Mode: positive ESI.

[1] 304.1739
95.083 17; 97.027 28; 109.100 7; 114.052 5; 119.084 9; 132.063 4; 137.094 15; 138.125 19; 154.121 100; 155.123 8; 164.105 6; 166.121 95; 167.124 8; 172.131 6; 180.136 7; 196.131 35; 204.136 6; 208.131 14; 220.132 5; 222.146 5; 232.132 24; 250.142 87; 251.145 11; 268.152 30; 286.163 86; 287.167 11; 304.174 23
Mass differences fit H2O to 286.163, 2 H2O to 268.152, 3 H2O to 250.142. Formula candidates: C12H27NNaO6+, score 0.18. It comes off at 60 s.

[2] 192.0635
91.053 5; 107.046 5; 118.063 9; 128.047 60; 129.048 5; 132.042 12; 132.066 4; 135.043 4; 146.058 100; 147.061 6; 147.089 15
Mass differences fit CH2O2 to 146.058, C2H4O2 to 132.042, CH2O2 + H2O to 128.047. Formula candidates: C8H11NNaO3+, score 0.09. It comes off at 146 s.

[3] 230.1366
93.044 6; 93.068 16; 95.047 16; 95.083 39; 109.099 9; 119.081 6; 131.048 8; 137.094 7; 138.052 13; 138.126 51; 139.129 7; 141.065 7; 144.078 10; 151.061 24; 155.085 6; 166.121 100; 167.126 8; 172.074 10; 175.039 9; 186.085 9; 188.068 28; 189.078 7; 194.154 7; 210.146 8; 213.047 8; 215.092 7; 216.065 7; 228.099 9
Ion formula C11H20NO4+; adduct and structure open. This scan alone may not settle the call. It comes off at 82 s.

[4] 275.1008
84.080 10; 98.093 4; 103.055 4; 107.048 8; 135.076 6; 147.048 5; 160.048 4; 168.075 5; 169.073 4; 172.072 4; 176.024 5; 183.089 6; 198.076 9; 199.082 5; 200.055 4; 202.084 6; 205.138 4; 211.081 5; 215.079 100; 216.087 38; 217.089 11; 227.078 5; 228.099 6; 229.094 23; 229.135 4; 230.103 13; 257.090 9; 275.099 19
Best ion formula, uncertain: C12H16N2NaO4+. Another ion of the same compound would help confirm this. Estimated probability 0.60. It comes off at 163 s.
Annotated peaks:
84.080 C5H10N+
103.055 C8H7+
135.076 C4H11N2O3+
169.073 C9H10N2Na+
172.072 C9H11NNaO+
183.089 C10H12N2Na+ (C2H4O4 lost)
198.076 C9H12NO4+ (C3H4NNa lost)
202.084 C10H13NNaO2+ (C2H3NO2 lost)
215.079 C10H12N2NaO2+ (C2H4O2 lost)
227.078 C11H12N2NaO2+ (CH4O2 lost)
229.094 C11H14N2NaO2+ (CH2O2 lost)
257.090 C12H14N2NaO3+ (H2O lost)
275.099 C12H16N2NaO4+ precursor

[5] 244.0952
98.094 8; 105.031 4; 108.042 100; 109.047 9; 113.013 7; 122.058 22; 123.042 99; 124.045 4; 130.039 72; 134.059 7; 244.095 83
Ion formula C14H14NO3+; adduct and structure open. This scan alone may not settle the call. Much of the strong signal is not assigned to this ion. It comes off at 38 s.

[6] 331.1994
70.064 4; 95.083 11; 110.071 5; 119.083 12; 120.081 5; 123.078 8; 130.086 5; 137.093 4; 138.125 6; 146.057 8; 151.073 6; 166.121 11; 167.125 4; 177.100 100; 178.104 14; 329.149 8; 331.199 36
Best ion formula, uncertain: C17H28N2NaO3+. Estimated probability 0.53. It comes off at 159 s.
Possible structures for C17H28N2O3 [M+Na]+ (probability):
C=CCCCCOC(C)C(=O)N1CCCC1C(=O)NC1CC1 14%
something else 86%
Annotated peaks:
70.064 C4H8N+
120.081 C8H10N+
123.078 C6H12NaO+
130.086 C6H12NO2+
138.125 C7H17NNa+
146.057 C7H9NNaO+
151.073 C7H12NaO2+
177.100 C8H14N2NaO+
331.199 C17H28N2NaO3+ precursor

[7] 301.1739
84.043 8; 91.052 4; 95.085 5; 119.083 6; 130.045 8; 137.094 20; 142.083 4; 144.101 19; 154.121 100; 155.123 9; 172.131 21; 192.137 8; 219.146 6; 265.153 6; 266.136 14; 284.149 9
Mass differences fit H2O + NH3 to 266.136, C5H7NO3 to 172.131. It comes off at 154 s.

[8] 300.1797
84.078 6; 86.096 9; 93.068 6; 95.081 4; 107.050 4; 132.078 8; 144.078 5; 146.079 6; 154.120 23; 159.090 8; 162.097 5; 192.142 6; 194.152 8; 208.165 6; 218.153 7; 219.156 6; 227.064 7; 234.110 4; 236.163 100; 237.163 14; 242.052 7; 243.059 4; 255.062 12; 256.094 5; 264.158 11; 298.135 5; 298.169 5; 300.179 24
Best ion formula, uncertain: C15H26NO5+. Estimated probability 0.55. It comes off at 147 s.
Annotated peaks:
86.096 C5H12N+
107.050 C7H7O+
194.152 C12H20NO+
218.153 C14H20NO+ (CH6O4 lost)
234.110 C13H16NO3+ (C2H10O2 lost)
236.163 C14H22NO2+ (CH2O2 + H2O lost)
264.158 C15H22NO3+ (2 H2O lost)
300.179 C15H26NO5+ precursor

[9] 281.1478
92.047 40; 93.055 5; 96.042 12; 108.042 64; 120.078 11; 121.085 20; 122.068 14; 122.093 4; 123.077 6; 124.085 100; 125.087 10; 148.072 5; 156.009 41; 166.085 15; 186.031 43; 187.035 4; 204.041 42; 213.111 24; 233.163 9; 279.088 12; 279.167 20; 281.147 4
Fragments with one fitting formula: 121.085 C5H13O3+, 93.055 C3H9O3+. It comes off at 151 s.

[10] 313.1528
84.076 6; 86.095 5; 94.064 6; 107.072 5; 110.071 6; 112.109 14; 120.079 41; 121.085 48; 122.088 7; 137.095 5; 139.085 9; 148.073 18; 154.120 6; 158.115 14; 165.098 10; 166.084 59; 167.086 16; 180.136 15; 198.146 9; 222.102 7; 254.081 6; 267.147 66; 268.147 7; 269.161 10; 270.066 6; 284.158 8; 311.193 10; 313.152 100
Ion formula C18H21N2O3+; adduct and structure open. This scan alone may not settle the call. It comes off at 162 s.

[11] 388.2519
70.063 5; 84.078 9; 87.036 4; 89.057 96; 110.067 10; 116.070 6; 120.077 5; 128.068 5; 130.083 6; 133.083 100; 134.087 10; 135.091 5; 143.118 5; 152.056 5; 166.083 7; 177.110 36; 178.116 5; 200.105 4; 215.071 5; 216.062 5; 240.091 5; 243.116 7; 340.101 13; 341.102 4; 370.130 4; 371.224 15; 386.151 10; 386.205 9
Ion formula C16H38NO9+; adduct and structure open. This scan alone may not settle the call. Much of the strong signal is not assigned to this ion. It comes off at 167 s.

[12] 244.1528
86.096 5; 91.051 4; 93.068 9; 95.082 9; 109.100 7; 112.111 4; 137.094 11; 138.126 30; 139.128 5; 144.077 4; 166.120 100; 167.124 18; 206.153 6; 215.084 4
Best ion formula, uncertain: C12H22NO4+. This spectrum alone may not be enough to confirm it. It comes off at 124 s.

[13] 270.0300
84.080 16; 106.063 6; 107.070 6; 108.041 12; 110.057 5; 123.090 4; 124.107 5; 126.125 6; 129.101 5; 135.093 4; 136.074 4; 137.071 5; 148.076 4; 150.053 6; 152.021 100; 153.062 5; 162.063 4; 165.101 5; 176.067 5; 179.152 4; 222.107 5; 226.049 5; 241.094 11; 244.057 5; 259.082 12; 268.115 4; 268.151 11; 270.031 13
[M+Na]+ of C8H10FN3O3S; best candidate, uncertain: Emtricitabine, Nc1nc(=O)n(C2CSC(CO)O2)cc1F. This scan alone may not settle the call. Estimated probability 0.52. It comes off at 34 s.
Possible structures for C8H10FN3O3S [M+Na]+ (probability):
Emtricitabine, Nc1nc(=O)n(C2CSC(CO)O2)cc1F 52%
Nc1nc(=O)n(C2(CO)OCCS2)cc1F 4%
something else 44%
Annotated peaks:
84.080 C5H10N+
106.063 C5H9NNa+
110.057 C4H9NNaO+
150.053 C6H9NNaO2+
153.062 C5H10N2NaO2+
162.063 C6H9N3NaO+
270.031 C8H10FN3NaO3S+ precursor

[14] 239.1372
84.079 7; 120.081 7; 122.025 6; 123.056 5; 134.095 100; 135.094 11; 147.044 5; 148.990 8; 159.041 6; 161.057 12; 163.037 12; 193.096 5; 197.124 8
Likely formula C12H18N2O3 ([M+H]+, ion C12H19N2O3+). This scan alone may not settle the call. Estimated probability 0.88. It comes off at 141 s.
Possible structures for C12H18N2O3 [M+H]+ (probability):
CC(=O)NC(CCCCn1cccc1)C(=O)O (in silico) 17%
something else 83%
Annotated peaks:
120.081 C8H10N+
123.056 C6H7N2O+
134.095 C9H12N+
147.044 C9H7O2+ (C3H12N2O lost)
193.096 C10H13N2O2+ (C2H6O lost)

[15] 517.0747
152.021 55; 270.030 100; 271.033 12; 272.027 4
Best ion formula, uncertain: C16H20F2N6NaO6S2+. Estimated probability 0.90. It comes off at 34 s.

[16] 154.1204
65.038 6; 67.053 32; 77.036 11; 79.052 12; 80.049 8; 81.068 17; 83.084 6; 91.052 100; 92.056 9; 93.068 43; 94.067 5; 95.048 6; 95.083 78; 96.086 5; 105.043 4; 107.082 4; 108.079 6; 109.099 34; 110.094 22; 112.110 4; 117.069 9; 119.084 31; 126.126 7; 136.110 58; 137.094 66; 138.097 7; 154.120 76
Mass differences fit NH3 to 137.094, H2O to 136.110, H2O + NH3 to 119.084, CH3NO to 109.099. Fragments with one fitting formula: 126.126 C8H16N+, 83.084 C6H11+. Formula candidates: C7H17NNaO+, score 0.24. It comes off at 44 s.

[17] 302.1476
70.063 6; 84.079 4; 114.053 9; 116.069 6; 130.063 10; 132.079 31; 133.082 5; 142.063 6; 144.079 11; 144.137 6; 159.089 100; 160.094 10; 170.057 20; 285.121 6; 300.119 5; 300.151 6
[M+H]+ of C16H19N3O3; probably trp-pro, NC(Cc1c[nH]c2ccccc12)C(=O)N1CCCC1C(=O)O or a near isomer. Estimated probability 0.80. It comes off at 162 s.
Possible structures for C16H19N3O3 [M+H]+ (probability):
trp-pro, NC(Cc1c[nH]c2ccccc12)C(=O)N1CCCC1C(=O)O 80%
something else 20%
Annotated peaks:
285.121 C16H17N2O3+ (NH3 lost)

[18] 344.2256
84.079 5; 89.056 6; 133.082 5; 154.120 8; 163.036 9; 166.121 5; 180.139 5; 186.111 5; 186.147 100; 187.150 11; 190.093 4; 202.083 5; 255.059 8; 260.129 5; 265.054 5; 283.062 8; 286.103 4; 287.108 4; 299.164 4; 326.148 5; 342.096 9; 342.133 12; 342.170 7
Best ion formula, uncertain: C14H34NO8+. This scan alone may not settle the call. Estimated probability 0.86. It comes off at 153 s.
Annotated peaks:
166.121 C10H16NO+
180.139 C11H18NO+
186.111 C9H16NO3+
186.147 C10H20NO2+

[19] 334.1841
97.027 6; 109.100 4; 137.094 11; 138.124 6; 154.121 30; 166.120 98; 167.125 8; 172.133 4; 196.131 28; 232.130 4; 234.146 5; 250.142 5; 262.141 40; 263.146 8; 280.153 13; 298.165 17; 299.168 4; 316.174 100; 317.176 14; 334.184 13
Likely formula C15H27NO7 ([M+H]+, ion C15H28NO7+). It comes off at 46 s.

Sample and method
Species: Homo sapiens
Mass spectrometer: maXis
Study design: Fecal samples from people with HIV who use opioids and methamphetamine were profiled by untargeted metabolomics. Each sample was run with and without a buffer, alongside blanks and standard mixes. The design mainly compares the two preparations.
Preparation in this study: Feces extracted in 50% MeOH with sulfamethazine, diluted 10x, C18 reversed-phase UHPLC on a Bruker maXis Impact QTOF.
Material: feces
Method: C18 RP-UHPLC, Bruker maXis Impact
Clinical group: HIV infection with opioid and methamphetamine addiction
Treatment: no buffer
Extract: 50% methanol
Title: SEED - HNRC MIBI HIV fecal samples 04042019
